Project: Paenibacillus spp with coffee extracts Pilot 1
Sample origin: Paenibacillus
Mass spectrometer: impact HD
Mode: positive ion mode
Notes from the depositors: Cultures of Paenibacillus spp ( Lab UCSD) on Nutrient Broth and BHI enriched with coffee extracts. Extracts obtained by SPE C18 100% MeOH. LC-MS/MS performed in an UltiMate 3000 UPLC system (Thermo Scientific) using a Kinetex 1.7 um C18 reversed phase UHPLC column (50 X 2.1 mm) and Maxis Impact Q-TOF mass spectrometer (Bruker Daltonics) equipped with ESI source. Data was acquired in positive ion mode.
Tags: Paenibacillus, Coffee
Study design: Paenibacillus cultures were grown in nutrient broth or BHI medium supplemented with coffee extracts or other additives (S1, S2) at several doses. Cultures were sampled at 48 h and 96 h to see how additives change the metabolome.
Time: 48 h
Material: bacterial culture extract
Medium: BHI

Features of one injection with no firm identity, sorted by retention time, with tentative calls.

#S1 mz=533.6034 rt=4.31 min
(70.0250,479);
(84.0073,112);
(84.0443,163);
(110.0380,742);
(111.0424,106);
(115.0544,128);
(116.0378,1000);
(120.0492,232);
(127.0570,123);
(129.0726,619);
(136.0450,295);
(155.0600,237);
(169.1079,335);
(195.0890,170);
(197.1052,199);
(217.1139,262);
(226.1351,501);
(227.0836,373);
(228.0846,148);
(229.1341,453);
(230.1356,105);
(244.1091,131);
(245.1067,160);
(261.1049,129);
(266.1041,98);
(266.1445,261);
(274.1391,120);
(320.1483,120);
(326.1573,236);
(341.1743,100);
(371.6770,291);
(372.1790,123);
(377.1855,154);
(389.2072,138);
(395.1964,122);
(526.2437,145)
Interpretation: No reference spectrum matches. No formula scored well. By mass alone: 169.1079 C7H13N4O+, 115.0544 C9H7+, 84.0443 C4H6NO+, 84.0073 C3H2NO2+. Often a marker: 84.0443 (glutamate or glutamine fragment); isomers are possible.

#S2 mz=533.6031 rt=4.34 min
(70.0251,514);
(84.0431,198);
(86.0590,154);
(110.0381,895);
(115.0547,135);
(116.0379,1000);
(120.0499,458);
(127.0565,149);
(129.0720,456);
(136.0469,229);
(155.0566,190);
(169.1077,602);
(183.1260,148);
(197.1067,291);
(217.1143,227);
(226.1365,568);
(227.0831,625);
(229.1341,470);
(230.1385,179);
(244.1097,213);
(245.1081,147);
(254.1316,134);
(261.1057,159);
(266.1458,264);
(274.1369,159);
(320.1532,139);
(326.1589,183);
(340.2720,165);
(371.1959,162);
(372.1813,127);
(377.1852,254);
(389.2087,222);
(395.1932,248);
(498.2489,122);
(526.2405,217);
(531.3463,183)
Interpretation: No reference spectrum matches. No formula scored well. By mass alone: 169.1077 C7H13N4O+, 115.0547 C9H7+.

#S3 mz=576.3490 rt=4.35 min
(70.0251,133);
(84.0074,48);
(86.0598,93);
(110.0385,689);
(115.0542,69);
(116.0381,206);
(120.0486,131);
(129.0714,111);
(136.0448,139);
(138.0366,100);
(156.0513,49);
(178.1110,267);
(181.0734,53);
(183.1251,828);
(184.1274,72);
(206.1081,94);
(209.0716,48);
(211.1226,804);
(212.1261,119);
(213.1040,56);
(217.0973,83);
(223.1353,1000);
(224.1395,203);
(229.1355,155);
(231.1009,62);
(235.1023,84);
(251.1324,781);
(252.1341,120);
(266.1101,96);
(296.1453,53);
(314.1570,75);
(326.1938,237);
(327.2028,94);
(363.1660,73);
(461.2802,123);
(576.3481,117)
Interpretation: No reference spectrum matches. No formula scored well. By mass alone: 115.0542 C9H7+, 86.0598 C4H8NO+.

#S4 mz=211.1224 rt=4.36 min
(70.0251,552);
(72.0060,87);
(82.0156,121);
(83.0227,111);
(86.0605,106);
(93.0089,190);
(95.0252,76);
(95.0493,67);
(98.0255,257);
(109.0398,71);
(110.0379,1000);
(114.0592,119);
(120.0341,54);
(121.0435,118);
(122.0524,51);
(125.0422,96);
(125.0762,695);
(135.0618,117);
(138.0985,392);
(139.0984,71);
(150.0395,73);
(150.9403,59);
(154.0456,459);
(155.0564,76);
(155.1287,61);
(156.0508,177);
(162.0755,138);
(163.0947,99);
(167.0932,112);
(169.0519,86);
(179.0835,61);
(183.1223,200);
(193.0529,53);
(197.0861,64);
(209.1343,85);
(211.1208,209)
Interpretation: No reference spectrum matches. No formula scored well.

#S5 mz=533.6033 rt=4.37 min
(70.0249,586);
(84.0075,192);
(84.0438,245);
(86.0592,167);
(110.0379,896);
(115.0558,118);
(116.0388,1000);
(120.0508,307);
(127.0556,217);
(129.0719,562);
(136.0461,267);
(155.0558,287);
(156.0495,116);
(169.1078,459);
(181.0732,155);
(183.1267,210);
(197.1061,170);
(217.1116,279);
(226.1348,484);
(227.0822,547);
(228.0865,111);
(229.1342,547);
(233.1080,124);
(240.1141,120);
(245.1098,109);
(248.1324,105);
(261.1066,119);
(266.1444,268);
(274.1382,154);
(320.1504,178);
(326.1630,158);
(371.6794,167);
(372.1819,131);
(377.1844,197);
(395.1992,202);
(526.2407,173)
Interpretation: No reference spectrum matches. No formula scored well. By mass alone: 169.1078 C7H13N4O+, 84.0438 C4H6NO+, 84.0075 C3H2NO2+. Often a marker: 84.0438 (glutamate or glutamine fragment); isomers are possible.

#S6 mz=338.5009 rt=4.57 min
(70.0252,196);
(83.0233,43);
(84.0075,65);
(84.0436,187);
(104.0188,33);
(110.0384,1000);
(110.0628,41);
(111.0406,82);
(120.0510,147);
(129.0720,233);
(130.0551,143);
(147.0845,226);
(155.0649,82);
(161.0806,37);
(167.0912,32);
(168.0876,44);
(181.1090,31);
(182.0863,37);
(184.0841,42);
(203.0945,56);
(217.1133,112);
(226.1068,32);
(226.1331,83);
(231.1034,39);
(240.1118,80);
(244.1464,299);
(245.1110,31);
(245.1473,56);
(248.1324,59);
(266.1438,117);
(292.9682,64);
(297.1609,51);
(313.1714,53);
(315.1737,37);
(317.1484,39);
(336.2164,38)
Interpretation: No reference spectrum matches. No formula scored well. By mass alone: 84.0436 C4H6NO+, 84.0075 C3H2NO2+. Often a marker: 84.0436 (glutamate or glutamine fragment); isomers are possible.

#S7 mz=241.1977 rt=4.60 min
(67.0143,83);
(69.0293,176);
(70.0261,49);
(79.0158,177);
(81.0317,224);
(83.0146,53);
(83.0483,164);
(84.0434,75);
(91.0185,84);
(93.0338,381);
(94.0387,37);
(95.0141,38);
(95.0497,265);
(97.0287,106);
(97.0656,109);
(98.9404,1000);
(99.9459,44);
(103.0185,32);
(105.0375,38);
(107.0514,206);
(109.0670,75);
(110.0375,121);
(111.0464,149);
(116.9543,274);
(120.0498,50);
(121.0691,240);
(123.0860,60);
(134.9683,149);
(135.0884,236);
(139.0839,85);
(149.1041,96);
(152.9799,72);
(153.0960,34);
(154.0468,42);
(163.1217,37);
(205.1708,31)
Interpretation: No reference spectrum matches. No formula scored well.

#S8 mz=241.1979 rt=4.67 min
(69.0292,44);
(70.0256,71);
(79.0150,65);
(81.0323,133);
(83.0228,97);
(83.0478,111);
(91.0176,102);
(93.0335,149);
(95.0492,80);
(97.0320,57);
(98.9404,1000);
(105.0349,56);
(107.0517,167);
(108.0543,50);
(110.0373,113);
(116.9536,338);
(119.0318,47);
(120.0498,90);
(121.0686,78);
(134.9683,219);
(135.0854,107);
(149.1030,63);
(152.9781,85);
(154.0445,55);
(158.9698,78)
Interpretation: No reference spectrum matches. No formula scored well.

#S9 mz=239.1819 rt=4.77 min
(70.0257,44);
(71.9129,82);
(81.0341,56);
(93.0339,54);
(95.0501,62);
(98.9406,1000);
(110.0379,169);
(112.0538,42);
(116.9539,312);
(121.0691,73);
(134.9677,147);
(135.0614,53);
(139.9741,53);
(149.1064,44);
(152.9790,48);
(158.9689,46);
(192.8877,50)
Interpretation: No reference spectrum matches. No formula scored well.

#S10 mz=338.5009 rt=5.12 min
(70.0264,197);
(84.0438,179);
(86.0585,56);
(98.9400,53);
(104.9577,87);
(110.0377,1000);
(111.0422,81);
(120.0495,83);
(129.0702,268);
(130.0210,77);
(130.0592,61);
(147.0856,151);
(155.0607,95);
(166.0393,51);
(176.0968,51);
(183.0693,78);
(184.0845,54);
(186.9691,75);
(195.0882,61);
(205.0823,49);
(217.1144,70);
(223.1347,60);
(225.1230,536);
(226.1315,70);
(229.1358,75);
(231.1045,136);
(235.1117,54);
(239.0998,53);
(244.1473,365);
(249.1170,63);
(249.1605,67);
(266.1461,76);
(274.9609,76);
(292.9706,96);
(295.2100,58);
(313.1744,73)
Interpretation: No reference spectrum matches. No formula scored well. By mass alone: 84.0438 C4H6NO+. Often a marker: 84.0438 (glutamate or glutamine fragment); isomers are possible.

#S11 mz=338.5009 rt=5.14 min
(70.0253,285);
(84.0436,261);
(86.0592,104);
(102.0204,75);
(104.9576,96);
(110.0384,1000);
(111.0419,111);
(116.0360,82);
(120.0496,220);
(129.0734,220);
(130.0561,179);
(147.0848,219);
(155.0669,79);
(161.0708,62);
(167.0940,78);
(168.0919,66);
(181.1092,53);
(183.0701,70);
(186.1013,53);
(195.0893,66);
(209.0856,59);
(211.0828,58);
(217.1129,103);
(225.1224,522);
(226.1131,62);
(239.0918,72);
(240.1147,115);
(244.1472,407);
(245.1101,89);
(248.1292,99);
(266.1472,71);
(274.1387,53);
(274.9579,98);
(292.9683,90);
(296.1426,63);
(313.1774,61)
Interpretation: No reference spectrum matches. No formula scored well. By mass alone: 86.0592 C4H8NO+, 84.0436 C4H6NO+. Often a marker: 84.0436 (glutamate or glutamine fragment); isomers are possible.

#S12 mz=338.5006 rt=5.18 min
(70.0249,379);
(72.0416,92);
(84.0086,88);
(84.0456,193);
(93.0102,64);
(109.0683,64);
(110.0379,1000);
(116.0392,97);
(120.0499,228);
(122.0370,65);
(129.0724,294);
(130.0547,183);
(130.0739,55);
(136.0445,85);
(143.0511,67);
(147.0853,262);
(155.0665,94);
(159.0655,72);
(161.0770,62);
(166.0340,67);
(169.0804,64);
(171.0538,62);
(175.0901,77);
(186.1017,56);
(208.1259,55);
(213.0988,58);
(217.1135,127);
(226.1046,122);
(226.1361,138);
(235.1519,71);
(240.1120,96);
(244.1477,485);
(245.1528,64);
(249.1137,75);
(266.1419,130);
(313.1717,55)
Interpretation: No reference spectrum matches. No formula scored well. By mass alone: 84.0086 C3H2NO2+.

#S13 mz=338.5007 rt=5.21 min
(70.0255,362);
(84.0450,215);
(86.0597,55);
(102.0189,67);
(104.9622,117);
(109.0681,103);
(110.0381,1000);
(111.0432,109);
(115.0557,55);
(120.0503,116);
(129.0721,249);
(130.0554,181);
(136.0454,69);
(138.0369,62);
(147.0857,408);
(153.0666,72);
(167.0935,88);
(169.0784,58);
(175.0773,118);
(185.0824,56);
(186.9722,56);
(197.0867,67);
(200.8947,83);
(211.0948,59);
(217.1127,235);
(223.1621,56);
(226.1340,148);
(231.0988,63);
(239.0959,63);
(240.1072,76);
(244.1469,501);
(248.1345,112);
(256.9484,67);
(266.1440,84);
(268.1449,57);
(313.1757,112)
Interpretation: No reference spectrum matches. No formula scored well. By mass alone: 102.0189 C3H4NO3+, 86.0597 C4H8NO+, 84.0450 C4H6NO+. Often a marker: 84.0450 (glutamate or glutamine fragment); isomers are possible.

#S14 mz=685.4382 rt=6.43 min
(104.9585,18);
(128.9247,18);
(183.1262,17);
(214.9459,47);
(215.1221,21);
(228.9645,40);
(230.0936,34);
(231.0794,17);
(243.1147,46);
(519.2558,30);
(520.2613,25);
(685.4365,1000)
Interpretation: The ion is C42H63NaO4P+. Another ion of the same compound would help confirm this.

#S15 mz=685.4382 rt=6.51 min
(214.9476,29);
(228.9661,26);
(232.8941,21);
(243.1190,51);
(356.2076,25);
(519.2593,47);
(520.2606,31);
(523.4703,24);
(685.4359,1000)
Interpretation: Best ion formula, uncertain: C42H63NaO4P+. Another ion of the same compound would help confirm this.

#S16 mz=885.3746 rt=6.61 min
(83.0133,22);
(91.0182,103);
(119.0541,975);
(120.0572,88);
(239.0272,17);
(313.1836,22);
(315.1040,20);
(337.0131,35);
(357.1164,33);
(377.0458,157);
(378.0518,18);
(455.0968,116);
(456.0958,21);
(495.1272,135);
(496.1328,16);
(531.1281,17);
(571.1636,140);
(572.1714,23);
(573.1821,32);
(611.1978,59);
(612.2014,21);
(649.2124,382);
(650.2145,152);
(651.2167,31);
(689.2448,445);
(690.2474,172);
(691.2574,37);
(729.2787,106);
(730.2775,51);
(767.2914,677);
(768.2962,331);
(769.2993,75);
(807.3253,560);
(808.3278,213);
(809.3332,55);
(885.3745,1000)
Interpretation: Best ion formula, uncertain: C42H61O20+. Another ion of the same compound would help confirm this. (p = 0.68).
Peak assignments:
455.0968 = C23H19O10+
571.1636 = C25H31O15+
611.1978 = C28H35O15+
649.2124 = C31H37O15+
729.2787 = C30H49O20+
767.2914 = C40H47O15+
807.3253 = C36H55O20+
885.3745 = precursor
